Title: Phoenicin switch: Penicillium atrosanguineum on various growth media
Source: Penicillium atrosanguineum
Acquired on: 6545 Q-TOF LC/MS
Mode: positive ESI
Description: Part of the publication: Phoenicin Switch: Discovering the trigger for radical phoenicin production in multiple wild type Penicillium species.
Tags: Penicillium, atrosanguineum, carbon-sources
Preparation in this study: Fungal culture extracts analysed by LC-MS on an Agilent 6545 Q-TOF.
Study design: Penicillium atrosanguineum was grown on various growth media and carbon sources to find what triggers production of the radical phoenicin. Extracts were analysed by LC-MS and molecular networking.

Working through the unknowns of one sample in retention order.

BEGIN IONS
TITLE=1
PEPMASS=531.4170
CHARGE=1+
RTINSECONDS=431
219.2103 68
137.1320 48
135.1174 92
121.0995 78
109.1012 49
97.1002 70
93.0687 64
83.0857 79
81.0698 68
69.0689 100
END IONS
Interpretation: Tentative formulas, best first: C37H55O2+ 0.58. Under C37H55O2+: assigned ions: 219.2103 C16H27+, 137.1320 C10H17+, 135.1174 C10H15+, 109.1012 C8H13+, 97.1002 C7H13+, 93.0687 C7H9+, 83.0857 C6H11+, 81.0698 C6H9+, 69.0689 C5H9+.

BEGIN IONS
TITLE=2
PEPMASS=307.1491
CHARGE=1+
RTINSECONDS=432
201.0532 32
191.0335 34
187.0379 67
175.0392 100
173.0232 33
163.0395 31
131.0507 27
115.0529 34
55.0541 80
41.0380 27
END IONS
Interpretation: Tentative composition C15H24NaO5+. The call may need more than this one scan.

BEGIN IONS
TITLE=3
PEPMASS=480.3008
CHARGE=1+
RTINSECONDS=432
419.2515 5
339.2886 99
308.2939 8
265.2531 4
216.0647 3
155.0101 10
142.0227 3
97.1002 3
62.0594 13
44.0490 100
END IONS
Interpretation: Fragments with one fitting formula: 62.0594 C2H8NO+, 44.0490 C2H6N+.

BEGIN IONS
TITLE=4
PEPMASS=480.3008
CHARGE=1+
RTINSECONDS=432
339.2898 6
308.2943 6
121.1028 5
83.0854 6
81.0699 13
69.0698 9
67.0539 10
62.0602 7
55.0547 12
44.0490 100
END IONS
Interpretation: Fragments with one fitting formula: 83.0854 C6H11+, 81.0699 C6H9+, 69.0698 C5H9+, 67.0539 C5H7+, 62.0602 C2H8NO+, 55.0547 C4H7+, 44.0490 C2H6N+.

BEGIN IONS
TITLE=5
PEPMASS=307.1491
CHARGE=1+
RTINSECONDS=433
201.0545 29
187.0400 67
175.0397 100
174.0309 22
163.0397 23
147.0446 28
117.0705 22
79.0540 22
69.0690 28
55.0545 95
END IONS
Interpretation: Fragments with one fitting formula: 117.0705 C9H9+, 79.0540 C6H7+, 69.0690 C5H9+, 55.0545 C4H7+.

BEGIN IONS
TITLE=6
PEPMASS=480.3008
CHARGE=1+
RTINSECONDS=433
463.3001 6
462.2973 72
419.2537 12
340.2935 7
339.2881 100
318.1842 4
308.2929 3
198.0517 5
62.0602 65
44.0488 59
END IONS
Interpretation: Fragments with one fitting formula: 62.0602 C2H8NO+, 44.0488 C2H6N+.

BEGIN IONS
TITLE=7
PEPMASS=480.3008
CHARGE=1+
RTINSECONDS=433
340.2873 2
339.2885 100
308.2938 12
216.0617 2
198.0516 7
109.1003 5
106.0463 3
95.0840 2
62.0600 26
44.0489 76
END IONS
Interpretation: Fragments with one fitting formula: 62.0600 C2H8NO+, 44.0489 C2H6N+.

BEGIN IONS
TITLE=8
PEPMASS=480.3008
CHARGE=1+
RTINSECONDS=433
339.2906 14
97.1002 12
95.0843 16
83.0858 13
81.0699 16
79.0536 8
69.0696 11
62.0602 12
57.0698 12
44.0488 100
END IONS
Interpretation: Fragments with one fitting formula: 97.1002 C7H13+, 83.0858 C6H11+, 81.0699 C6H9+, 79.0536 C6H7+, 69.0696 C5H9+, 62.0602 C2H8NO+, 57.0698 C4H9+, 44.0488 C2H6N+.

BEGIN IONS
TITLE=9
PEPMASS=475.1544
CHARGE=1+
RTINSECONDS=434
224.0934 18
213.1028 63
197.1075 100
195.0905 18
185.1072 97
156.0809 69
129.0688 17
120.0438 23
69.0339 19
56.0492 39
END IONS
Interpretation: Fragments with one fitting formula: 156.0809 C11H10N+, 69.0339 C4H5O+, 56.0492 C3H6N+.

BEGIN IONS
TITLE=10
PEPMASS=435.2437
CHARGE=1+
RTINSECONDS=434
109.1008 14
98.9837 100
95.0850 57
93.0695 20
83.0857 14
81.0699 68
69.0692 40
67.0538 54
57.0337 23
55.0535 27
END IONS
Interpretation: Fragments with one fitting formula: 109.1008 C8H13+, 95.0850 C7H11+, 93.0695 C7H9+, 83.0857 C6H11+, 81.0699 C6H9+, 69.0692 C5H9+, 67.0538 C5H7+, 57.0337 C3H5O+, 55.0535 C4H7+.

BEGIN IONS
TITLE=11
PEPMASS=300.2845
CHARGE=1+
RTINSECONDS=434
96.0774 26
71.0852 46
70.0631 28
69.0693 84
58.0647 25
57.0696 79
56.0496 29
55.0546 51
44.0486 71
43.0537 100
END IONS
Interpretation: Fragments with one fitting formula: 71.0852 C5H11+, 69.0693 C5H9+, 58.0647 C3H8N+, 57.0696 C4H9+, 56.0496 C3H6N+, 55.0546 C4H7+, 44.0486 C2H6N+, 43.0537 C3H7+.

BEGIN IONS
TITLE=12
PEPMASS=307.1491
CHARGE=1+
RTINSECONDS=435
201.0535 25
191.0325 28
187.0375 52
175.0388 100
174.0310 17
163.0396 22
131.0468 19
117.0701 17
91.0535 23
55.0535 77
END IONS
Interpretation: Fragments with one fitting formula: 117.0701 C9H9+, 91.0535 C7H7+, 55.0535 C4H7+.

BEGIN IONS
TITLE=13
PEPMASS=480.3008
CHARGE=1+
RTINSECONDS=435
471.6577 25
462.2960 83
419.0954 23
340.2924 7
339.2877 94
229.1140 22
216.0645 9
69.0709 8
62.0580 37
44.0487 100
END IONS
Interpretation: Fragments with one fitting formula: 69.0709 C5H9+, 44.0487 C2H6N+.

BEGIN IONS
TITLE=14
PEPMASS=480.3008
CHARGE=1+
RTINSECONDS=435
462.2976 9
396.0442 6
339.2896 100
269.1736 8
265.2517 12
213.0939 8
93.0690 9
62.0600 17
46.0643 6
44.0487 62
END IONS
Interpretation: Fragments with one fitting formula: 93.0690 C7H9+, 62.0600 C2H8NO+, 46.0643 C2H8N+, 44.0487 C2H6N+.

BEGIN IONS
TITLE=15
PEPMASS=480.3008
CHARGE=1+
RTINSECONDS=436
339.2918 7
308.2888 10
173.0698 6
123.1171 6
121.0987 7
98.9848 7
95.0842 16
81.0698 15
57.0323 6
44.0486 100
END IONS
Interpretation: Fragments with one fitting formula: 123.1171 C9H15+, 81.0698 C6H9+, 44.0486 C2H6N+.

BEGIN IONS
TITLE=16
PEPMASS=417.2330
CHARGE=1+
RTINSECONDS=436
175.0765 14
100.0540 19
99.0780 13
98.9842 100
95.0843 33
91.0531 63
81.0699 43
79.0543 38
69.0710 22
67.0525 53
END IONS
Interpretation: Fragments with one fitting formula: 81.0699 C6H9+, 79.0543 C6H7+.

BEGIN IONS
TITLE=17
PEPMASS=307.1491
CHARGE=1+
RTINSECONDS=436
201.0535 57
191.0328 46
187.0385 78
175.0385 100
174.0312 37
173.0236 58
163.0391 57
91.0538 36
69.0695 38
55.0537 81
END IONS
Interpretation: Fragments with one fitting formula: 91.0538 C7H7+, 69.0695 C5H9+, 55.0537 C4H7+.

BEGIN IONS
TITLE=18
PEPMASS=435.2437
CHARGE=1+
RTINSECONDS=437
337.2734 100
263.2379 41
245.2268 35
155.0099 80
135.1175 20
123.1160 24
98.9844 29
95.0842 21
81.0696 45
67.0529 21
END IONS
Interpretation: Fragments with one fitting formula: 135.1175 C10H15+, 123.1160 C9H15+, 81.0696 C6H9+.

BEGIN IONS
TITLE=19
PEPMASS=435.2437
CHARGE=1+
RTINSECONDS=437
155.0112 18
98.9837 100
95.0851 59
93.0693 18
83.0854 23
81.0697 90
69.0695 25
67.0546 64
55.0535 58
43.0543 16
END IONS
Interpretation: Fragments with one fitting formula: 95.0851 C7H11+, 93.0693 C7H9+, 83.0854 C6H11+, 81.0697 C6H9+, 69.0695 C5H9+, 67.0546 C5H7+, 55.0535 C4H7+, 43.0543 C3H7+.

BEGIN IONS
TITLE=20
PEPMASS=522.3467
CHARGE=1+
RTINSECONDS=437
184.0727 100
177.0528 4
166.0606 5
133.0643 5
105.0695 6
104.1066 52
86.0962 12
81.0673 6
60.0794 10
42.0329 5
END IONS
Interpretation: Fragments with one fitting formula: 105.0695 C8H9+, 104.1066 C5H14NO+, 86.0962 C5H12N+.

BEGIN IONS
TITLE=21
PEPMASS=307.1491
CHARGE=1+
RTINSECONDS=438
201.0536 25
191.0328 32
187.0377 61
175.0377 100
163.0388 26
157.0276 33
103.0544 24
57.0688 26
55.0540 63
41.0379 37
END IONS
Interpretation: Fragments with one fitting formula: 103.0544 C8H7+, 57.0688 C4H9+, 55.0540 C4H7+, 41.0379 C3H5+.

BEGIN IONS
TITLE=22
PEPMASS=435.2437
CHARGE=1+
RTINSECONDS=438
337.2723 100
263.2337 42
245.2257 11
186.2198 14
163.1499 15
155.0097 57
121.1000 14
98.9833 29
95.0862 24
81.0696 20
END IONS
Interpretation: Fragments with one fitting formula: 95.0862 C7H11+, 81.0696 C6H9+.

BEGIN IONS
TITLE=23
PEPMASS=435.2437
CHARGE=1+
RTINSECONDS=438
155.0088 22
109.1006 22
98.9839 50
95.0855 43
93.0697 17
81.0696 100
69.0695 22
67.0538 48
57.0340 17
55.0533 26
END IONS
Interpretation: Fragments with one fitting formula: 109.1006 C8H13+, 95.0855 C7H11+, 93.0697 C7H9+, 81.0696 C6H9+, 69.0695 C5H9+, 67.0538 C5H7+, 57.0340 C3H5O+, 55.0533 C4H7+.

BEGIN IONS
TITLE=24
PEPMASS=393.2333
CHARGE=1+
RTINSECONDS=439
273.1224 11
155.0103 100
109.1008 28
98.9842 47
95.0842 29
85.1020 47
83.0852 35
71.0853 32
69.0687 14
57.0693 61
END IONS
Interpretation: Fragments with one fitting formula: 109.1008 C8H13+, 85.1020 C6H13+, 83.0852 C6H11+, 71.0853 C5H11+, 69.0687 C5H9+, 57.0693 C4H9+.

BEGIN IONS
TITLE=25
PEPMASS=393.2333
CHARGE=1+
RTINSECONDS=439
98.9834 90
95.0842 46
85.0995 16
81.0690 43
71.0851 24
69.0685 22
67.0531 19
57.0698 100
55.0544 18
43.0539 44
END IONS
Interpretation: Fragments with one fitting formula: 81.0690 C6H9+, 71.0851 C5H11+, 57.0698 C4H9+, 55.0544 C4H7+, 43.0539 C3H7+.

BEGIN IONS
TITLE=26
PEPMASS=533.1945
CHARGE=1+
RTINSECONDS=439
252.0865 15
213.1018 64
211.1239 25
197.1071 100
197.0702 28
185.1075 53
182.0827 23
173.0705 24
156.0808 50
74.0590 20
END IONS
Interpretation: Fragments with one fitting formula: 156.0808 C11H10N+, 74.0590 C3H8NO+.

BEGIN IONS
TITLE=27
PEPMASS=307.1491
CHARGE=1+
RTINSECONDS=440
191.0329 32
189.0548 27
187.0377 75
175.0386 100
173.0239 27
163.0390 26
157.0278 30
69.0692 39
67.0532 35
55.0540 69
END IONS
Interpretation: Fragments with one fitting formula: 69.0692 C5H9+, 55.0540 C4H7+.

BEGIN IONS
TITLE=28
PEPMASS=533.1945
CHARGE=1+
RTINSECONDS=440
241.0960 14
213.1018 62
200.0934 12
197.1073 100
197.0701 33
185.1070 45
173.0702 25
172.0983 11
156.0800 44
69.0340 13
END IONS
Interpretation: Fragments with one fitting formula: 156.0800 C11H10N+, 69.0340 C4H5O+.

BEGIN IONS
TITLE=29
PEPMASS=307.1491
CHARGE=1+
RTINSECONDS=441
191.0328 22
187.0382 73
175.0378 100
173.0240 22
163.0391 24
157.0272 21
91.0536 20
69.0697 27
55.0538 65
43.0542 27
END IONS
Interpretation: Fragments with one fitting formula: 91.0536 C7H7+, 69.0697 C5H9+, 55.0538 C4H7+, 43.0542 C3H7+.

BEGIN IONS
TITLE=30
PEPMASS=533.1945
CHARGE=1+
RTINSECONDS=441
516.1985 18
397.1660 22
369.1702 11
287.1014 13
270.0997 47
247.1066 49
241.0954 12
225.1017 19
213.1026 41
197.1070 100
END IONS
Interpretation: Tentative formulas, best first: C26H33N2O8S+ 0.38.

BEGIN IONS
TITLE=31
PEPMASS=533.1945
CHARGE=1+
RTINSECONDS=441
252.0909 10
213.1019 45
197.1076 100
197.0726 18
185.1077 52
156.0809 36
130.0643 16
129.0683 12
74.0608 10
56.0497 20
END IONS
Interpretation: Fragments with one fitting formula: 156.0809 C11H10N+, 130.0643 C9H8N+, 74.0608 C3H8NO+, 56.0497 C3H6N+. Tentative formulas, best first: C26H33N2O8S+ 0.08.

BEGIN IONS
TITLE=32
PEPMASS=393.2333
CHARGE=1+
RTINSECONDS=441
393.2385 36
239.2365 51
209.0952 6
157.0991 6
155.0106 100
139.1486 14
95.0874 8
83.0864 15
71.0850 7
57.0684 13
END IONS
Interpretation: Fragments with one fitting formula: 139.1486 C10H19+, 83.0864 C6H11+, 71.0850 C5H11+.

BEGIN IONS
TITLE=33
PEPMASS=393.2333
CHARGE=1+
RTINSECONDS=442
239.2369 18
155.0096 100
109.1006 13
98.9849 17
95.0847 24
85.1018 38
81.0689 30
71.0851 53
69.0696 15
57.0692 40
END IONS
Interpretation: Fragments with one fitting formula: 109.1006 C8H13+, 95.0847 C7H11+, 85.1018 C6H13+, 71.0851 C5H11+, 69.0696 C5H9+, 57.0692 C4H9+.

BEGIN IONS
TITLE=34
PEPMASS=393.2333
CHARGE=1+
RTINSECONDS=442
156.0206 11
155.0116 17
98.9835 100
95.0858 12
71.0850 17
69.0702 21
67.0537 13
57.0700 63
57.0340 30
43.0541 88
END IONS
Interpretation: Fragments with one fitting formula: 95.0858 C7H11+, 71.0850 C5H11+, 69.0702 C5H9+, 67.0537 C5H7+, 57.0700 C4H9+, 57.0340 C3H5O+, 43.0541 C3H7+.
